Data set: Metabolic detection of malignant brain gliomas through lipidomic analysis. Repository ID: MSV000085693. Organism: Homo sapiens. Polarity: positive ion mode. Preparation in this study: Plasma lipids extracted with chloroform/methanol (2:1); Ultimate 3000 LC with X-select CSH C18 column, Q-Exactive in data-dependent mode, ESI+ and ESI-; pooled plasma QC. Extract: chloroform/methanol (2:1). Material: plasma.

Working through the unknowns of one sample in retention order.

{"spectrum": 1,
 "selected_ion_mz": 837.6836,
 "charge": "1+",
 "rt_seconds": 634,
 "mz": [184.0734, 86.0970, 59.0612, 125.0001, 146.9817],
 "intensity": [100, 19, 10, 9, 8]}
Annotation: By mass alone: 86.0970 C5H12N+, 59.0612 C2H7N2+.

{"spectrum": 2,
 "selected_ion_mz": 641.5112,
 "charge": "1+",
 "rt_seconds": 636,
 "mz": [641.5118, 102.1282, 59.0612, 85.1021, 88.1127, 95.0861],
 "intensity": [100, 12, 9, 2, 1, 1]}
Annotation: Best ion formula, uncertain: C39H70NaO5+. This scan alone may not settle the call.

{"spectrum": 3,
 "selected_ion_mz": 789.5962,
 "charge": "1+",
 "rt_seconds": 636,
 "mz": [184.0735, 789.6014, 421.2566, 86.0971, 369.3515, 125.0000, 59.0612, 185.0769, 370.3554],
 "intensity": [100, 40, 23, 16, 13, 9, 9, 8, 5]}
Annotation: By mass alone: 86.0971 C5H12N+, 59.0612 C2H7N2+.

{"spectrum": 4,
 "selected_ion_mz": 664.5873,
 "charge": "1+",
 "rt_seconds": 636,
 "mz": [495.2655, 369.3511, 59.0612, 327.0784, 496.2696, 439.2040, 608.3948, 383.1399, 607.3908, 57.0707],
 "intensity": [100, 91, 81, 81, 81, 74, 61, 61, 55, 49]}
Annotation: Best ion formula, uncertain: C41H78NO5+. The call may need more than this one scan. Much of the strong signal is not assigned to this ion.

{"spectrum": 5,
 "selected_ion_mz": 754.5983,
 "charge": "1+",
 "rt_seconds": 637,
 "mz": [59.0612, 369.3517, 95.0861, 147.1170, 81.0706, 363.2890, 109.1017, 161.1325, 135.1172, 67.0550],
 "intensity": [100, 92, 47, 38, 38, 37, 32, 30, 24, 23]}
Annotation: By mass alone: 147.1170 C11H15+, 135.1172 C10H15+, 109.1017 C8H13+, 95.0861 C7H11+, 81.0706 C6H9+, 67.0550 C5H7+, 59.0612 C2H7N2+.

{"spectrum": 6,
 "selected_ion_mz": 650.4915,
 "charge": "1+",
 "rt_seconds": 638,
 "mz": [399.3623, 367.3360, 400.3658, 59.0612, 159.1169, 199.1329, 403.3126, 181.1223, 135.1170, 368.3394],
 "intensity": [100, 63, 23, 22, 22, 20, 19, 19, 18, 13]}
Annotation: By mass alone: 135.1170 C10H15+, 59.0612 C2H7N2+.

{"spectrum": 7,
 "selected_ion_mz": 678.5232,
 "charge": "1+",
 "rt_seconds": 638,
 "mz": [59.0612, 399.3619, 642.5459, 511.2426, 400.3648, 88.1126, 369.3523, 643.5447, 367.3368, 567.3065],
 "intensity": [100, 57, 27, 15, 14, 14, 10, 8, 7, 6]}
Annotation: By mass alone: 88.1126 C5H14N+, 59.0612 C2H7N2+.

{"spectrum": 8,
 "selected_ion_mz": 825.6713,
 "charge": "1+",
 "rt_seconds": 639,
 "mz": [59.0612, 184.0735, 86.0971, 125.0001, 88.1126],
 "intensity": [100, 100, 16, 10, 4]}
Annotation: By mass alone: 86.0971 C5H12N+, 59.0612 C2H7N2+.

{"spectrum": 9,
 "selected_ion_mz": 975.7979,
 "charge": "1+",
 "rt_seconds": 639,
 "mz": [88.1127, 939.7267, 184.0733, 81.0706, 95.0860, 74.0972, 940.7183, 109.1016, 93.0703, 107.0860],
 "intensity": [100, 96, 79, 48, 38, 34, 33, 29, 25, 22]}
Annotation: By mass alone: 109.1016 C8H13+, 107.0860 C8H11+, 95.0860 C7H11+, 93.0703 C7H9+, 88.1127 C5H14N+, 81.0706 C6H9+, 74.0972 C4H12N+.

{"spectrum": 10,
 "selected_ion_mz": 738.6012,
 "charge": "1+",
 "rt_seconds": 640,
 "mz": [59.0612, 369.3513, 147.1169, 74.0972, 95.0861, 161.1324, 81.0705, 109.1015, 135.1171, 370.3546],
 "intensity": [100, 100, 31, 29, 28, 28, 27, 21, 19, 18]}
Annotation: Ion formula C47H80NO5+; adduct and structure open. (p = 0.93).
Peaks: m/z 81.0705 C6H9+; m/z 95.0861 C7H11+; m/z 109.1015 C8H13+; m/z 135.1171 C10H15+; m/z 147.1169 C11H15+; m/z 161.1324 C12H17+; m/z 369.3513 C27H45+

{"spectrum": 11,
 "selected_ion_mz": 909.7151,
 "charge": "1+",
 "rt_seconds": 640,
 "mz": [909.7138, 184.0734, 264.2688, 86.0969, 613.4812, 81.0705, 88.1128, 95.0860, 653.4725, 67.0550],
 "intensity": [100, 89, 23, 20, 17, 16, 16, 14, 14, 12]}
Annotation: By mass alone: 95.0860 C7H11+, 88.1128 C5H14N+, 86.0969 C5H12N+, 81.0705 C6H9+, 67.0550 C5H7+.

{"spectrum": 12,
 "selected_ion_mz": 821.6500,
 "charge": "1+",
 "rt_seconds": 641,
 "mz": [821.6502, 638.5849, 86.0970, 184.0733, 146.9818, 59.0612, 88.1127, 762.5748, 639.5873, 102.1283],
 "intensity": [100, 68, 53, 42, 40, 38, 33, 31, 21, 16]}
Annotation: C46H91N2NaO6P+; most likely C46H91N2O6P as [M+Na]+. No structure assigned. (p = 0.90).
Peaks: m/z 59.0612 C2H7N2+; m/z 86.0970 C5H12N+; m/z 88.1127 C5H14N+; m/z 102.1283 C6H16N+; m/z 762.5748 C43H82NNaO6P+ (C3H9N lost); m/z 821.6502 precursor

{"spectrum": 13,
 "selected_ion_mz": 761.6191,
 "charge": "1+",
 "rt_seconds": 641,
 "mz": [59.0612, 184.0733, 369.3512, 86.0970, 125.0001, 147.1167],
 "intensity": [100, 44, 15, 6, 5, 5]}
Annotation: By mass alone: 86.0970 C5H12N+, 59.0612 C2H7N2+.

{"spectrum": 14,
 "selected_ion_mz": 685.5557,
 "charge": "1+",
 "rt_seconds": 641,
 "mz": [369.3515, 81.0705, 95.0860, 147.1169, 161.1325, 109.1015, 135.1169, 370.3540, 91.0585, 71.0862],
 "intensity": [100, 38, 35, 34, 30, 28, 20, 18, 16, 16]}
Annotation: C45H74NaO3+; most likely C45H74O3 as [M+Na]+. No structure assigned. This ion alone may not settle the call. (p = 0.74).
Peaks: m/z 71.0862 C5H11+; m/z 81.0705 C6H9+; m/z 95.0860 C7H11+; m/z 109.1015 C8H13+; m/z 135.1169 C10H15+; m/z 147.1169 C11H15+; m/z 161.1325 C12H17+

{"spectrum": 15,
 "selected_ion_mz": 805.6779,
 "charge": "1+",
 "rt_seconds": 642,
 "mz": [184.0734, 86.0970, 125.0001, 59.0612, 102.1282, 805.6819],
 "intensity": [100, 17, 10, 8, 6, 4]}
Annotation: Best ion formula, uncertain: C45H94N2O7P+. (p = 0.68).
Peaks: m/z 59.0612 C2H7N2+; m/z 86.0970 C5H12N+; m/z 102.1282 C6H16N+; m/z 125.0001 C2H6O4P+; m/z 805.6819 precursor

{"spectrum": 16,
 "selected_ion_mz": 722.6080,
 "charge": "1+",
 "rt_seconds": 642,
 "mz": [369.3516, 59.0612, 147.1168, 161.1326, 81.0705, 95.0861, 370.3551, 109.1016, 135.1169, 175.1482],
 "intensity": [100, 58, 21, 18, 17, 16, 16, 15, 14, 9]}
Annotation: Probably CE 20:4;O2, C47H76O4, as [M+NH4]+. (p = 0.88).
Peaks: m/z 81.0705 C6H9+; m/z 95.0861 C7H11+; m/z 109.1016 C8H13+; m/z 135.1169 C10H15+; m/z 147.1168 C11H15+; m/z 161.1326 C12H17+; m/z 175.1482 C13H19+; m/z 369.3516 C27H45+

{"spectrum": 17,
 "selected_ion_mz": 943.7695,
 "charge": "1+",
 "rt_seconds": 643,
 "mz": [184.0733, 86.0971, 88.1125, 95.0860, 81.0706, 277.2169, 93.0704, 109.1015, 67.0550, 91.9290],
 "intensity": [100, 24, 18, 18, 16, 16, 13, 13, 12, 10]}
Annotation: By mass alone: 109.1015 C8H13+, 95.0860 C7H11+, 93.0704 C7H9+, 88.1125 C5H14N+, 86.0971 C5H12N+, 81.0706 C6H9+, 67.0550 C5H7+.

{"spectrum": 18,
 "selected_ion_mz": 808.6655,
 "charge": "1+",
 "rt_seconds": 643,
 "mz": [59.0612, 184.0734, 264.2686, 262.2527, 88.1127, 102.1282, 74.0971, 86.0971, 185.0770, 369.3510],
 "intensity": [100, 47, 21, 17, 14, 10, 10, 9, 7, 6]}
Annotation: By mass alone: 102.1282 C6H16N+, 88.1127 C5H14N+, 86.0971 C5H12N+, 74.0971 C4H12N+, 59.0612 C2H7N2+.

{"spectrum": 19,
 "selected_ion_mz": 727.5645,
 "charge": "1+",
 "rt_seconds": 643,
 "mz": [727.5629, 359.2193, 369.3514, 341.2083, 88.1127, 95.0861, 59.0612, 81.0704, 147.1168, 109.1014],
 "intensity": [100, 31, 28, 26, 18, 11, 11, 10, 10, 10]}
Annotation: By mass alone: 109.1014 C8H13+, 95.0861 C7H11+, 88.1127 C5H14N+, 81.0704 C6H9+, 59.0612 C2H7N2+.

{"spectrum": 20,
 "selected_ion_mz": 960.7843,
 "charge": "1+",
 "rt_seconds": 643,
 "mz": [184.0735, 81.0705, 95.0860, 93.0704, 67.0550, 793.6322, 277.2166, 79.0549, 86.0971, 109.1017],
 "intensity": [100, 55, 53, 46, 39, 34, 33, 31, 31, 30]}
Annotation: By mass alone: 109.1017 C8H13+, 95.0860 C7H11+, 93.0704 C7H9+, 86.0971 C5H12N+, 81.0705 C6H9+, 79.0549 C6H7+, 67.0550 C5H7+.

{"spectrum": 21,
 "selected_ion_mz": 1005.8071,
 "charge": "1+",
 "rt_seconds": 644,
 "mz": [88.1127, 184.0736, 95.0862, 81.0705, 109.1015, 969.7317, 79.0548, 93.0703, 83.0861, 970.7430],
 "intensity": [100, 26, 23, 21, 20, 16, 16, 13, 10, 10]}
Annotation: By mass alone: 109.1015 C8H13+, 95.0862 C7H11+, 93.0703 C7H9+, 88.1127 C5H14N+, 83.0861 C6H11+, 81.0705 C6H9+, 79.0548 C6H7+.

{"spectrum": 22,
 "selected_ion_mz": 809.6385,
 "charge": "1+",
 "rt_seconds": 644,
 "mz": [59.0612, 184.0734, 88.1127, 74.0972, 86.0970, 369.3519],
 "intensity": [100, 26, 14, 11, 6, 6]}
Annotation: Tentatively the lipid SM 40:2;O2 (C45H89N2O6P, [M+Na]+). The selected precursor is its M+2 isotope peak. (p = 0.56)

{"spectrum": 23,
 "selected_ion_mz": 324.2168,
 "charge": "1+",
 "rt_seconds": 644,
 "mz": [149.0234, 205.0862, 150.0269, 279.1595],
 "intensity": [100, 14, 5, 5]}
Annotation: Tentatively 2-O-(3-methylbutyl) 1-O-pentyl benzene-1,2-dicarboxylate, CCCCCOC(=O)c1ccccc1C(=O)OCCC(C)C or a related isomer (C18H26O4, [M+NH4]+). (p = 0.51).
Peaks: m/z 149.0234 C8H5O3+ (C10H25NO lost); m/z 279.1595 C16H23O4+ (C2H7N lost)

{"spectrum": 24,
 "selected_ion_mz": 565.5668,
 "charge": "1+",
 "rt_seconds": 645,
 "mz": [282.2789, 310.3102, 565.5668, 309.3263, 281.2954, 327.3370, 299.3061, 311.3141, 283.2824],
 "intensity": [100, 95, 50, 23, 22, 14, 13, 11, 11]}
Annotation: [M+H]+ of C36H72N2O2; probably N-[2-(hexadecanoylamino)ethyl]octadecanamide, CCCCCCCCCCCCCCCCCC(=O)NCCNC(=O)CCCCCCCCCCCCCCC or a near isomer. Class: Fatty Acyls. (p = 0.73).
Chance of each structure for C36H72N2O2 [M+H]+: N-[2-(hexadecanoylamino)ethyl]octadecanamide, CCCCCCCCCCCCCCCCCC(=O)NCCNC(=O)CCCCCCCCCCCCCCC 73%; something else 27%
Peaks: m/z 281.2954 C18H37N2+; m/z 282.2789 C18H36NO+; m/z 299.3061 C18H39N2O+; m/z 309.3263 C20H41N2+; m/z 310.3102 C20H40NO+; m/z 327.3370 C20H43N2O+; m/z 565.5668 precursor

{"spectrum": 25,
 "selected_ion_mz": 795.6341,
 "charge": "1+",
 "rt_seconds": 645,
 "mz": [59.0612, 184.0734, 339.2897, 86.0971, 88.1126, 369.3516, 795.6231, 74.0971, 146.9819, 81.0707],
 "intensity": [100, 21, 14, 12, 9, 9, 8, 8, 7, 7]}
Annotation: C44H89N2NaO6P+; most likely C44H89N2O6P as [M+Na]+. No structure assigned. This scan alone may not settle the call. (p = 0.80).
Peaks: m/z 59.0612 C2H7N2+; m/z 74.0971 C4H12N+; m/z 81.0707 C6H9+; m/z 86.0971 C5H12N+; m/z 88.1126 C5H14N+

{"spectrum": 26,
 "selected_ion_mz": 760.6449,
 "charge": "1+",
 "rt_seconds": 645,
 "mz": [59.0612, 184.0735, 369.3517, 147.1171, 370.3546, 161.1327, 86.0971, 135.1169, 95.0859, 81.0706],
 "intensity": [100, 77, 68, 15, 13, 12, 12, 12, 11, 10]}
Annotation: By mass alone: 161.1327 C12H17+, 147.1171 C11H15+, 135.1169 C10H15+, 95.0859 C7H11+, 86.0971 C5H12N+, 81.0706 C6H9+, 59.0612 C2H7N2+.

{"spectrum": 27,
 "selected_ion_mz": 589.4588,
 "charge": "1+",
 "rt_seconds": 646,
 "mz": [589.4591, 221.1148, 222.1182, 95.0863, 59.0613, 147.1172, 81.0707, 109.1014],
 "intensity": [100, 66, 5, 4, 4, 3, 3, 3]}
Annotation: Tentatively the lipid CE 11:2;O (C38H62O3, [M+Na]+). (p = 0.61).
Peaks: m/z 81.0707 C6H9+; m/z 95.0863 C7H11+; m/z 109.1014 C8H13+; m/z 147.1172 C11H15+; m/z 221.1148 C11H18NaO3+; m/z 589.4591 precursor

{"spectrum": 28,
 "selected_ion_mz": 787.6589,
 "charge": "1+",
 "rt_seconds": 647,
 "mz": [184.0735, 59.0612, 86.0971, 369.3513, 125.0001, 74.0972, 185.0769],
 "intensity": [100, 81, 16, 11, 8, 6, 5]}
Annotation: Best ion formula, uncertain: C45H90N2O6P+. The selected precursor is its M+2 isotope peak. (p = 0.78)

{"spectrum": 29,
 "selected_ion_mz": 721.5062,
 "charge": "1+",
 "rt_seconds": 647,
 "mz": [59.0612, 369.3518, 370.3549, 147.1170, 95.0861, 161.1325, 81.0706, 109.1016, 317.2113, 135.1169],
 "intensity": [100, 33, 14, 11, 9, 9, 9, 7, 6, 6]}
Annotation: By mass alone: 147.1170 C11H15+, 135.1169 C10H15+, 109.1016 C8H13+, 95.0861 C7H11+, 81.0706 C6H9+, 59.0612 C2H7N2+.

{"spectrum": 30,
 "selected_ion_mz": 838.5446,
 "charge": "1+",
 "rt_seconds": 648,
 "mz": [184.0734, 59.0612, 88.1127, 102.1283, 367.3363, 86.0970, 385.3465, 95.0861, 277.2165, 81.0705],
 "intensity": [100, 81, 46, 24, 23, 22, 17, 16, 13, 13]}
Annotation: By mass alone: 102.1283 C6H16N+, 95.0861 C7H11+, 88.1127 C5H14N+, 86.0970 C5H12N+, 81.0705 C6H9+, 59.0612 C2H7N2+.
